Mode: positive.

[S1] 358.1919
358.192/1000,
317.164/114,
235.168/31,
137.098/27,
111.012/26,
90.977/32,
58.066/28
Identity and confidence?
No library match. Ranked ion formulas (unconfirmed): C23H24N3O+ 0.14. Low-mass fragments fit 58.066 C3H8N+. Elutes at 4.0 min.

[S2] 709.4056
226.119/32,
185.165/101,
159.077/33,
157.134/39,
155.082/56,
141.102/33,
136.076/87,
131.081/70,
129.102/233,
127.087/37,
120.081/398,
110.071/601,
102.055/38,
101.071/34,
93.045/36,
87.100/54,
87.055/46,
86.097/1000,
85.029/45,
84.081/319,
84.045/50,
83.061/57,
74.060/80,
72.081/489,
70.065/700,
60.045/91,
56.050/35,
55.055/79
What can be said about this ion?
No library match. Formula: undetermined. Low-mass fragments fit 155.082 C7H11N2O2+, 136.076 C8H10NO+, 131.081 C5H11N2O2+, 129.102 C6H13N2O+, 120.081 C8H10N+, 110.071 C5H8N3+, 86.097 C5H12N+, 84.081 C5H10N+, 84.045 C4H6NO+, 83.061 C4H7N2+, 74.060 C3H8NO+, 72.081 C4H10N+, 70.065 C4H8N+, 60.045 C2H6NO+, 55.055 C4H7+. Elutes at 4.4 min.

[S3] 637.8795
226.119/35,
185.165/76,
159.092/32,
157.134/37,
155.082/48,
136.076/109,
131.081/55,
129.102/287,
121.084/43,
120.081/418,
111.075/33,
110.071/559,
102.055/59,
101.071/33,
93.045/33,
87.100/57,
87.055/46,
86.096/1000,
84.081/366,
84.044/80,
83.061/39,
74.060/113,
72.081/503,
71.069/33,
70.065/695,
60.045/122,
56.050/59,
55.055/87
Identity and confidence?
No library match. Formula: undetermined. Low-mass fragments fit 136.076 C8H10NO+, 131.081 C5H11N2O2+, 129.102 C6H13N2O+, 120.081 C8H10N+, 110.071 C5H8N3+, 102.055 C4H8NO2+, 86.096 C5H12N+, 84.081 C5H10N+, 84.044 C4H6NO+, 74.060 C3H8NO+, 72.081 C4H10N+, 70.065 C4H8N+, 60.045 C2H6NO+, 56.050 C3H6N+, 55.055 C4H7+. Elutes at 4.4 min.
